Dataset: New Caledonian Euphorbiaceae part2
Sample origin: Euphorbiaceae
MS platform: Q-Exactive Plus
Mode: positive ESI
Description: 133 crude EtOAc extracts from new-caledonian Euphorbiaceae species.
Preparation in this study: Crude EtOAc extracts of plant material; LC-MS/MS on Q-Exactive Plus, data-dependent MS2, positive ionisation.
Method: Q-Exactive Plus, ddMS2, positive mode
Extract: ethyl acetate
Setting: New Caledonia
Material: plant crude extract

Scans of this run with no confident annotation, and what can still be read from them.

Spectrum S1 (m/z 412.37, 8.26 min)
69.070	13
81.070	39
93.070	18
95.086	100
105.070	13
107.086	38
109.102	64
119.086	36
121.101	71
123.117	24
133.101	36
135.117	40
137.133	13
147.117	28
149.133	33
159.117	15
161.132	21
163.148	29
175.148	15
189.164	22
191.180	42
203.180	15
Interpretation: Fragments with one fitting formula: 163.148 C12H19+, 161.132 C12H17+, 159.117 C12H15+, 149.133 C11H17+, 147.117 C11H15+, 137.133 C10H17+, 135.117 C10H15+, 123.117 C9H15+, 119.086 C9H11+, 109.102 C8H13+, 107.086 C8H11+, 105.070 C8H9+, 95.086 C7H11+, 93.070 C7H9+, 81.070 C6H9+, 69.070 C5H9+.

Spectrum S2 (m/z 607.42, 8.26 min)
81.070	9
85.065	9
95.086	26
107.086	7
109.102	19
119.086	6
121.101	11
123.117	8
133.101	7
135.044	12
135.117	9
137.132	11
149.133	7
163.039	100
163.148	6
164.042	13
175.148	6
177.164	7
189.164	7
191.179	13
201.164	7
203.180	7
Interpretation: Fragments with one fitting formula: 163.148 C12H19+, 149.133 C11H17+, 137.132 C10H17+, 135.117 C10H15+, 123.117 C9H15+, 119.086 C9H11+, 109.102 C8H13+, 107.086 C8H11+, 95.086 C7H11+, 85.065 C5H9O+, 81.070 C6H9+.

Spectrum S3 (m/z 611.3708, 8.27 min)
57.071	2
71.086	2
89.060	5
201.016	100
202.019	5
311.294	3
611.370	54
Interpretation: Not annotated.

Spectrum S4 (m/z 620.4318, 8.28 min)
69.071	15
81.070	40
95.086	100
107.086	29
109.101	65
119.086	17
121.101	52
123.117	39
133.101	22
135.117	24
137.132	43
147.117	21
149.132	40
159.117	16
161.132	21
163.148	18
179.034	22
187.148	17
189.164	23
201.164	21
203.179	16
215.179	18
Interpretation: Fragments with one fitting formula: 163.148 C12H19+, 161.132 C12H17+, 159.117 C12H15+, 149.132 C11H17+, 147.117 C11H15+, 137.132 C10H17+, 135.117 C10H15+, 123.117 C9H15+, 119.086 C9H11+, 109.101 C8H13+, 107.086 C8H11+, 95.086 C7H11+, 81.070 C6H9+, 69.071 C5H9+.

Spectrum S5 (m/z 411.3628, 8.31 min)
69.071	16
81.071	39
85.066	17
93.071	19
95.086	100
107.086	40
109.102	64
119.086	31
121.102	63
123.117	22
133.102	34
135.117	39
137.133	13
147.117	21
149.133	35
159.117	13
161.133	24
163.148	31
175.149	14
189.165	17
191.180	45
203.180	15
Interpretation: Fragments with one fitting formula: 163.148 C12H19+, 161.133 C12H17+, 159.117 C12H15+, 149.133 C11H17+, 147.117 C11H15+, 137.133 C10H17+, 135.117 C10H15+, 123.117 C9H15+, 119.086 C9H11+, 109.102 C8H13+, 107.086 C8H11+.

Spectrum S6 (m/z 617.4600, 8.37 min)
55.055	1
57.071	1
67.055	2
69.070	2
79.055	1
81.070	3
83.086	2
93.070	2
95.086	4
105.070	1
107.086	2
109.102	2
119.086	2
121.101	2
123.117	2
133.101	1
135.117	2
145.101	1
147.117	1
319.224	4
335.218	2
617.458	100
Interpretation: Fragments with one fitting formula: 147.117 C11H15+, 145.101 C11H13+, 135.117 C10H15+, 123.117 C9H15+, 119.086 C9H11+, 109.102 C8H13+, 107.086 C8H11+, 105.070 C8H9+, 95.086 C7H11+, 93.070 C7H9+, 83.086 C6H11+, 81.070 C6H9+, 79.055 C6H7+, 69.070 C5H9+.

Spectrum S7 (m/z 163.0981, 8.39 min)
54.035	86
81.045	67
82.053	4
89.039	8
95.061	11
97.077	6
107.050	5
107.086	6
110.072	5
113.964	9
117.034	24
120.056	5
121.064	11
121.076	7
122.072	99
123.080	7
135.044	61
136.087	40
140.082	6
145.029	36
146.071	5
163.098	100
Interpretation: Fragments with one fitting formula: 146.071 C8H8N3+, 136.087 C7H10N3+, 123.080 C8H11O+, 122.072 C6H8N3+, 121.076 C7H9N2+, 120.056 C6H6N3+, 107.086 C8H11+, 107.050 C7H7O+, 95.061 C5H7N2+, 89.039 C7H5+, 81.045 C4H5N2+.

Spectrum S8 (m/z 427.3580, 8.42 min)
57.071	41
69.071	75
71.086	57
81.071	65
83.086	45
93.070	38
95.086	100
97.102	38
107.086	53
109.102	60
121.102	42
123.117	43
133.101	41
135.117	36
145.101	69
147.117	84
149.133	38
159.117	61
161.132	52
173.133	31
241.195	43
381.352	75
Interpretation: Fragments with one fitting formula: 173.133 C13H17+, 161.132 C12H17+, 159.117 C12H15+, 149.133 C11H17+, 147.117 C11H15+, 145.101 C11H13+, 135.117 C10H15+, 123.117 C9H15+, 109.102 C8H13+, 107.086 C8H11+, 97.102 C7H13+, 95.086 C7H11+, 93.070 C7H9+, 83.086 C6H11+, 81.071 C6H9+.

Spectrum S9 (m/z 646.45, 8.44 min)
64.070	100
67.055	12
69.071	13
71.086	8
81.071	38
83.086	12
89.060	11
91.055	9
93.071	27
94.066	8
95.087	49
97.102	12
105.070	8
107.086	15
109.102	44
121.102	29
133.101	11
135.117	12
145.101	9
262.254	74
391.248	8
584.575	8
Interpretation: Fragments with one fitting formula: 145.101 C11H13+, 135.117 C10H15+, 109.102 C8H13+, 107.086 C8H11+, 105.070 C8H9+, 97.102 C7H13+, 93.071 C7H9+, 91.055 C7H7+, 89.060 C4H9O2+, 81.071 C6H9+.

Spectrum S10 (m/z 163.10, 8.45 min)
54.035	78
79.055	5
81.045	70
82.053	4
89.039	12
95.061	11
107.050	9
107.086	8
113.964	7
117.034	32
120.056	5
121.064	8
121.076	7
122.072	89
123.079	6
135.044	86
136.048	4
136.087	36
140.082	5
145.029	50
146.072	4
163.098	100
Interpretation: Fragments with one fitting formula: 136.087 C7H10N3+, 122.072 C6H8N3+, 121.076 C7H9N2+, 120.056 C6H6N3+, 107.086 C8H11+, 107.050 C7H7O+, 95.061 C5H7N2+, 89.039 C7H5+, 81.045 C4H5N2+.

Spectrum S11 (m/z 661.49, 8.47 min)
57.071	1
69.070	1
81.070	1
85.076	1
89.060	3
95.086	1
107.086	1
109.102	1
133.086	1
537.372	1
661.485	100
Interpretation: Fragments with one fitting formula: 109.102 C8H13+, 107.086 C8H11+, 95.086 C7H11+, 89.060 C4H9O2+, 85.076 C4H9N2+, 81.070 C6H9+, 69.070 C5H9+. Commonly read as 89.060 (polyethylene glycol unit), though other structures fit.

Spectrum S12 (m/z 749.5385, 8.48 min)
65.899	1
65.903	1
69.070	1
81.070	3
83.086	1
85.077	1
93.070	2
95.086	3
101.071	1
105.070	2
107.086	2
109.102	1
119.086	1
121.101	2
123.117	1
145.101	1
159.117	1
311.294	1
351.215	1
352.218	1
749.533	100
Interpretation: Fragments with one fitting formula: 159.117 C12H15+, 145.101 C11H13+, 123.117 C9H15+, 119.086 C9H11+, 109.102 C8H13+, 107.086 C8H11+, 105.070 C8H9+, 101.071 C4H9N2O+, 95.086 C7H11+, 93.070 C7H9+, 83.086 C6H11+, 81.070 C6H9+, 69.070 C5H9+.

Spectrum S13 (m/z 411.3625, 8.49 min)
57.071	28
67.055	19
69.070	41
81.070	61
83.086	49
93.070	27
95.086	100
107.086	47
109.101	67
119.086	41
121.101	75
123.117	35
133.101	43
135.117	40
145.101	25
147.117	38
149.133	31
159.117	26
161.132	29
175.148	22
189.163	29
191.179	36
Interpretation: Fragments with one fitting formula: 159.117 C12H15+, 149.133 C11H17+, 147.117 C11H15+, 135.117 C10H15+, 123.117 C9H15+, 119.086 C9H11+, 109.101 C8H13+, 107.086 C8H11+, 95.086 C7H11+, 93.070 C7H9+, 83.086 C6H11+, 81.070 C6H9+, 69.070 C5H9+, 67.055 C5H7+.

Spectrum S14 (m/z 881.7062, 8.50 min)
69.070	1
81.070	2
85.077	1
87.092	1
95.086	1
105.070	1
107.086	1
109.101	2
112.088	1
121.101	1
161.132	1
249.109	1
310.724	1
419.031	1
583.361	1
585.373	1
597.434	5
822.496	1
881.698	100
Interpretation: Fragments with one fitting formula: 112.088 C5H10N3+, 109.101 C8H13+, 105.070 C8H9+, 95.086 C7H11+, 87.092 C4H11N2+, 85.077 C4H9N2+, 81.070 C6H9+, 69.070 C5H9+.

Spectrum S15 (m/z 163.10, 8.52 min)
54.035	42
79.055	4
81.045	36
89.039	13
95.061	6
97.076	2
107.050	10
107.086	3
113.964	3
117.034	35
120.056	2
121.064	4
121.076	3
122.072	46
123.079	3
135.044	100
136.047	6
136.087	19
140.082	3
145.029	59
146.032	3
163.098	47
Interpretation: Fragments with one fitting formula: 122.072 C6H8N3+, 107.050 C7H7O+, 95.061 C5H7N2+, 89.039 C7H5+, 81.045 C4H5N2+.
